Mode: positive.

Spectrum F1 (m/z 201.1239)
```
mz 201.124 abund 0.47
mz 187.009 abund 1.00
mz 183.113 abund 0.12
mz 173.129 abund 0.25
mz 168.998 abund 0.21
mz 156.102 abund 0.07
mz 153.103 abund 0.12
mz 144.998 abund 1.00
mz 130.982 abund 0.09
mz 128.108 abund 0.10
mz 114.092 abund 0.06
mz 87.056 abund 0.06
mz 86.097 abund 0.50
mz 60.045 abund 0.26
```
Ion formula probably C9H17N2O3+. The call may need more than this one scan. Much of the strong signal is not assigned to this ion. RT = 1.5 min

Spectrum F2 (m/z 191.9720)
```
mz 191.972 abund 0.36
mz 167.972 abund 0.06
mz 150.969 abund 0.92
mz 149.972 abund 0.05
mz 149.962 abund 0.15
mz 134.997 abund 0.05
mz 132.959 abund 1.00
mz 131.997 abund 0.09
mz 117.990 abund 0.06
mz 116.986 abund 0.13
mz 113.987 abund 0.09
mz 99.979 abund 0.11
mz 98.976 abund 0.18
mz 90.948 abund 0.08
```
Reads as inorganic or metal-containing ion. RT = 1.4 min

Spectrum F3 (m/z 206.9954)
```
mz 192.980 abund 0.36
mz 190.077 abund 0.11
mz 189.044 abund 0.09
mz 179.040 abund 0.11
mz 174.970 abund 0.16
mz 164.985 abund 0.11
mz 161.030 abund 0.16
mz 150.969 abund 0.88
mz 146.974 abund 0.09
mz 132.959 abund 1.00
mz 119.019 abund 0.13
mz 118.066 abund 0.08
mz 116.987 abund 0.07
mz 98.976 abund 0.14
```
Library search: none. No confident formula. Mass differences fit CH4O to 174.970, C2H2O to 164.985. RT = 1.4 min

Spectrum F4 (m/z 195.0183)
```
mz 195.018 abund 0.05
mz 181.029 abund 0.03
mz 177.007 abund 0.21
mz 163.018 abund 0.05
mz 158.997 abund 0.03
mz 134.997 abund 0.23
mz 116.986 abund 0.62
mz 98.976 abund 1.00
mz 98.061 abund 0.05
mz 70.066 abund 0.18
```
Probably not a sample metabolite as such: calcium adduct ion, CaC4H11O6+. RT = 1.2 min

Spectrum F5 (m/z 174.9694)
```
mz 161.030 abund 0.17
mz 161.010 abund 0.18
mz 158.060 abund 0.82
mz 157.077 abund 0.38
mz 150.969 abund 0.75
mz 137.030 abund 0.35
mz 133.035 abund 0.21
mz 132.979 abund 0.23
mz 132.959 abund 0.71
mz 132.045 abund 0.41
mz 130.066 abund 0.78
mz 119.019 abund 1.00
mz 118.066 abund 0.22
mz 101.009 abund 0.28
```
Reads as inorganic or metal-containing ion. A better scan would help confirm this. RT = 1.5 min

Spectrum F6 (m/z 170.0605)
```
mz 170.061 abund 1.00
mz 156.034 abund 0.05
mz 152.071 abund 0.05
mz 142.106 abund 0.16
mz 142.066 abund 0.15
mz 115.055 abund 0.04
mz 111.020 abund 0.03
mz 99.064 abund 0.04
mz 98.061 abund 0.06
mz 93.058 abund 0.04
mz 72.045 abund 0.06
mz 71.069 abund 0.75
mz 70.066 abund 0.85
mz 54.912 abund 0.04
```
Ion formula probably C11H8NO+. RT = 1.3 min

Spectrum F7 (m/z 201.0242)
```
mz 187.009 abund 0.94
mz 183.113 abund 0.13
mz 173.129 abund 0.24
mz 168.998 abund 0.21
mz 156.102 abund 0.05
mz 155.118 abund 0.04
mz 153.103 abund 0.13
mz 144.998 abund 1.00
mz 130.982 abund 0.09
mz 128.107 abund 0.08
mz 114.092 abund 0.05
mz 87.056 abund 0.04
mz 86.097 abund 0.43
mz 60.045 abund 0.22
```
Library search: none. No confident formula. Mass differences fit CH4O to 168.998. RT = 1.4 min

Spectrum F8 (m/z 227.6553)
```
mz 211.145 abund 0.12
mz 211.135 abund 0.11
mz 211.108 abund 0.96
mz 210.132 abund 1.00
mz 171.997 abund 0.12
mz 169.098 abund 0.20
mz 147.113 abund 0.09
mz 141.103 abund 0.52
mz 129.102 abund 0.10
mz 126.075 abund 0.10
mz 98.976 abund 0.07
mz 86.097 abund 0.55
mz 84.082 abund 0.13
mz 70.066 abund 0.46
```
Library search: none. No confident formula. RT = 1.3 min

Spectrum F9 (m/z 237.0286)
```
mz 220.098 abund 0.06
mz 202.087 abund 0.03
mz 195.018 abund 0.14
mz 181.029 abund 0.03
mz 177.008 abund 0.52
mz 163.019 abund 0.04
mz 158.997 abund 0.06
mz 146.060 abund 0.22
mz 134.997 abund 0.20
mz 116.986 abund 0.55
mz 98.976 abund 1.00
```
Probably not a sample metabolite as such: calcium adduct ion, CaC7H12NO4Na+. RT = 1.5 min

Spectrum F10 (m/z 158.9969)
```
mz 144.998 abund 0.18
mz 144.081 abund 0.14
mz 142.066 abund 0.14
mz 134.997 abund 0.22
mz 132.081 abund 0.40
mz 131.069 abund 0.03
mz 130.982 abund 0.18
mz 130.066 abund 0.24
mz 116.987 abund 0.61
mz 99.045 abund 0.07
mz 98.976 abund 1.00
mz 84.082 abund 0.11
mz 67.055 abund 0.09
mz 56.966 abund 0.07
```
Reads as inorganic or metal-containing ion. RT = 1.4 min

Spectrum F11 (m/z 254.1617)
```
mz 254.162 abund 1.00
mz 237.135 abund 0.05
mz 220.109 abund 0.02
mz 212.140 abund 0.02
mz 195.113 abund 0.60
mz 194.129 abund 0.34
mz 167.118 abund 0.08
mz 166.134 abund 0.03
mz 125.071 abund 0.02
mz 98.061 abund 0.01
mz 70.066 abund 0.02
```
[M+H]+ of C11H19N5O2; a weak lead is Verpacamide A, NC(N)=NCCCC1NC(=O)C2CCCN2C1=O or something close to it. RT = 1.4 min.
Chance of each structure for C11H19N5O2 [M+H]+: Verpacamide A, NC(N)=NCCCC1NC(=O)C2CCCN2C1=O, p=60%; other, p=40%
Assigned peaks: 254.162 C11H20N5O2+ precursor; 237.135 C11H17N4O2+ loss of NH3; 195.113 C10H15N2O2+ loss of CH5N3; 194.129 C10H16N3O+ loss of CH4N2O; 167.118 C9H15N2O+ loss of C2H5N3O; 166.134 C9H16N3+ loss of C2H4N2O2

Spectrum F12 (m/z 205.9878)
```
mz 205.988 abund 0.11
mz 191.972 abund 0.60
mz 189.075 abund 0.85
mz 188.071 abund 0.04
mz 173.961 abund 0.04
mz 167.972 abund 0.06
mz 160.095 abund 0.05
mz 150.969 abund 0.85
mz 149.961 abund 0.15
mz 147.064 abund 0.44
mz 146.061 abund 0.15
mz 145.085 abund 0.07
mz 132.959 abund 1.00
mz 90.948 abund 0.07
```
Probably not a sample metabolite as such: iron adduct ion, FeC5H10O5+. RT = 1.5 min

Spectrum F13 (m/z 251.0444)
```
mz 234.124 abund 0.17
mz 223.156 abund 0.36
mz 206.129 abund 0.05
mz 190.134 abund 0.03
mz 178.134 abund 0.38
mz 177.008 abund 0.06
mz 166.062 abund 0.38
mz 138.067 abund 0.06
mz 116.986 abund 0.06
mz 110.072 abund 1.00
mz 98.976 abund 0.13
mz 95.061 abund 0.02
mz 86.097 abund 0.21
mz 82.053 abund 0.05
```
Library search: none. No confident formula. Small ions: 110.072 C5H8N3+, 86.097 C5H12N+. Possible markers: 110.072 (histidine immonium), 86.097 (leucine or isoleucine immonium). RT = 1.5 min

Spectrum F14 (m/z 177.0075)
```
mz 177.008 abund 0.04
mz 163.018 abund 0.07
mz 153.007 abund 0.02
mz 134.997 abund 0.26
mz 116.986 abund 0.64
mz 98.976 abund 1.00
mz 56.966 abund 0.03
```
Probably not a sample metabolite as such: calcium adduct ion, CaC4H9O5+. RT = 1.4 min

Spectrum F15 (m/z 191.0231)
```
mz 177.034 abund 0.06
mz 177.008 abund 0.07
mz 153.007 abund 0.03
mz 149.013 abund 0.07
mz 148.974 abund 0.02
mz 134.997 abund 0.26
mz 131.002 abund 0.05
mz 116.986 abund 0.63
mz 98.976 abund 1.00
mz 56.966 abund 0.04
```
Probably not a sample metabolite as such: calcium adduct ion, CaC5H11O5+. RT = 1.4 min

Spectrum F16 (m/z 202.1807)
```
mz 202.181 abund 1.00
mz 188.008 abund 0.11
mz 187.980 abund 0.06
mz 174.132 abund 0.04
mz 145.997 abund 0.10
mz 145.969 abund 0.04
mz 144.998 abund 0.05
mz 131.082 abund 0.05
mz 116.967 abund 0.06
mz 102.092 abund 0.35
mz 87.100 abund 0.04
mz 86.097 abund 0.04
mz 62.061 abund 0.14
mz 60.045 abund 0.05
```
[M+H]+ of C11H23NO2; a weak lead is 4-Hydroxy-1-(2-hydroxyethyl)-2,2,6,6-tetramethylpiperidine, CC1(C)CC(O)CC(C)(C)N1CCO or something close to it. RT = 1.4 min

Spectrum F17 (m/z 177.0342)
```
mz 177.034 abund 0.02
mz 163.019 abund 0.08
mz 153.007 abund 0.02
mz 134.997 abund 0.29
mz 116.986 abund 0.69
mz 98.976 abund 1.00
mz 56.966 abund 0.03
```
Probably not a sample metabolite as such: calcium adduct ion, CaC7H9N2O+. RT = 1.3 min

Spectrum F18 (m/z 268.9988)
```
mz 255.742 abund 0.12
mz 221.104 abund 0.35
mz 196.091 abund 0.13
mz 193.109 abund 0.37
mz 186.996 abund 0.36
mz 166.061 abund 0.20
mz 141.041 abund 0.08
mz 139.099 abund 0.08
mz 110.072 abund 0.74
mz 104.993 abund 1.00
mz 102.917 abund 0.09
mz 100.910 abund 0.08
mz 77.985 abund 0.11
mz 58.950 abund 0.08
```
Probably not a sample metabolite as such: salt cluster ion, C6H9O6Na4+. A better scan would help confirm this. RT = 1.4 min

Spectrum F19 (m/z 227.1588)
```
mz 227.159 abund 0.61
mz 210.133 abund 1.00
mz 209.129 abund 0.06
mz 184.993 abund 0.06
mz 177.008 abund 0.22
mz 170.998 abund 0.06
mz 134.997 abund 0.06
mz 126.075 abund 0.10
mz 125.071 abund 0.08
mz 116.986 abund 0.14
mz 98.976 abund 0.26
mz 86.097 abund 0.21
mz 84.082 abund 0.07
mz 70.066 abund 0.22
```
The ion is C11H20N3O2+. What was isolated is the M+1 isotope of that ion. RT = 1.2 min

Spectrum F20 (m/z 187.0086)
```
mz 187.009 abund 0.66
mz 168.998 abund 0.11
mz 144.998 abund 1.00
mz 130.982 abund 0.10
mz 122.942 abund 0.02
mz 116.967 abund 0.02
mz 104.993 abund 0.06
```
Reads as inorganic or metal-containing ion. A better scan would help confirm this. RT = 1.4 min

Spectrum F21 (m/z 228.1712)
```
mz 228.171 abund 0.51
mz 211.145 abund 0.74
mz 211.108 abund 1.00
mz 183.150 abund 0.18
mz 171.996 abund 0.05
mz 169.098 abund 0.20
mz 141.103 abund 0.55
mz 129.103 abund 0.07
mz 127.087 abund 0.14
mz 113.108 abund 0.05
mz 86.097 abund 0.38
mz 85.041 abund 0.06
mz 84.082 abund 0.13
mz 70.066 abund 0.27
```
The ion is C11H22N3O2+. RT = 1.5 min.
Assigned peaks: 228.171 C11H22N3O2+ precursor; 211.145 C11H19N2O2+ loss of NH3; 183.150 C10H19N2O+ loss of CH3NO; 169.098 C8H13N2O2+ loss of C3H9N; 141.103 C7H13N2O+ loss of C4H9NO; 129.103 C6H13N2O+ loss of C5H9NO; 127.087 C6H11N2O+; 113.108 C6H13N2+; 86.097 C5H12N+; 85.041 C3H5N2O+; 84.082 C5H10N+; 70.066 C4H8N+

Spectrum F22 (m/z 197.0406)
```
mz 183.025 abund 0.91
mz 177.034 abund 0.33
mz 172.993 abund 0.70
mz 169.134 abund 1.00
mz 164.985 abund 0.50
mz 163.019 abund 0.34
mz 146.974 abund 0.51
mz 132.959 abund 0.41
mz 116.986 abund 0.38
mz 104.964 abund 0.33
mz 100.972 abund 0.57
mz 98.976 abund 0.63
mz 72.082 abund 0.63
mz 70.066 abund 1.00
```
Reads as inorganic or metal-containing ion. A better scan would help confirm this. RT = 1.5 min

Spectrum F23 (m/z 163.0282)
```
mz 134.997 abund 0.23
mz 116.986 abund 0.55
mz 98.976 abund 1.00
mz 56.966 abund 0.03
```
Reads as inorganic or metal-containing ion. RT = 1.3 min

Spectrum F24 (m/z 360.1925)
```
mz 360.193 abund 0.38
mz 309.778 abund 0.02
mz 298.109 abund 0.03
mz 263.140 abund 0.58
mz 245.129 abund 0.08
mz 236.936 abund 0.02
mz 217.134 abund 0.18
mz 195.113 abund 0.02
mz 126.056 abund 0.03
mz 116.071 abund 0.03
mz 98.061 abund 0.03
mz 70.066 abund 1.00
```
[M+H]+ of C19H25N3O4; a weak lead is Pro-Pro-Phe, O=C(O)C(Cc1ccccc1)NC(=O)C1CCCN1C(=O)C1CCCN1 or something close to it. RT = 1.4 min.
Chance of each structure for C19H25N3O4 [M+H]+: Pro-Pro-Phe, O=C(O)C(Cc1ccccc1)NC(=O)C1CCCN1C(=O)C1CCCN1, p=35%; Pro-Phe-Pro, O=C(NC(Cc1ccccc1)C(=O)N1CCCC1C(=O)O)C1CCCN1, p=4%; other, p=61%
Assigned peaks: 360.193 C19H26N3O4+ precursor; 263.140 C14H19N2O3+ loss of C5H7NO; 245.129 C14H17N2O2+; 217.134 C13H17N2O+; 70.066 C4H8N+

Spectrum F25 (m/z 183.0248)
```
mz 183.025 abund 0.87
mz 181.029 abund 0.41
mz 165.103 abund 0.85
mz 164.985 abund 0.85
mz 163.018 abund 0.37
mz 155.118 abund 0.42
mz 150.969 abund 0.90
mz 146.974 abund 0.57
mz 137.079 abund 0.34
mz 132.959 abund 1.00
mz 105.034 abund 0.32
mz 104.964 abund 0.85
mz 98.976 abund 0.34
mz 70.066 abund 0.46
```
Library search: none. No confident formula. Mass differences fit HF to 163.018. RT = 1.3 min

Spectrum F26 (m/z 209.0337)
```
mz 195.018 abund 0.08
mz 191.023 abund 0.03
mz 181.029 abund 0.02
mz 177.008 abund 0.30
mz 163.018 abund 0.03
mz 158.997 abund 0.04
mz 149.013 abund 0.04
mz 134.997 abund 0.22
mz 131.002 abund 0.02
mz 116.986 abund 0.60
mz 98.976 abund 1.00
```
Probably not a sample metabolite as such: calcium adduct ion, CaC5H13O6+. RT = 1.5 min

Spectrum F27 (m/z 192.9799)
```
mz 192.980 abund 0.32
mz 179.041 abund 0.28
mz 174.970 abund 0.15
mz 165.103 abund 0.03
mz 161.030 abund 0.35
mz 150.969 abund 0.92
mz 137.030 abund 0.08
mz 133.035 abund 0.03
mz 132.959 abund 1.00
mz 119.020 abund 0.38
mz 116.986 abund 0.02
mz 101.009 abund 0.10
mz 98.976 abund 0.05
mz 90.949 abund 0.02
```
Probably not a sample metabolite as such: iron adduct ion, FeC4H9O5+. RT = 1.5 min

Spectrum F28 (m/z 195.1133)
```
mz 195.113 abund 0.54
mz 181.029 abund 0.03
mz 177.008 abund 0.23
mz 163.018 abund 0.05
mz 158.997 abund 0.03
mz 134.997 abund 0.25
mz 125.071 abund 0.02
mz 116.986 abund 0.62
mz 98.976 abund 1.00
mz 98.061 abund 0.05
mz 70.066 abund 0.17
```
Ion formula probably C10H15N2O2+. Much of the strong signal is not assigned to this ion. RT = 1.4 min

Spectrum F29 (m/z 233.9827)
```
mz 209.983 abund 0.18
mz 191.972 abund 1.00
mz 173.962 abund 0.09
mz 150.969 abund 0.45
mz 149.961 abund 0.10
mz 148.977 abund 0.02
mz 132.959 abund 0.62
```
Reads as inorganic or metal-containing ion. RT = 1.4 min

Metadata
Sample origin: Bacillus amyloliquefaciens
Instrument: Q Exactive
Preparation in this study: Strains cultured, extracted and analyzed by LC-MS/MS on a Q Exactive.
Strain: GZYCT-4
Project: Tiny Earth JGI strains Batch 1
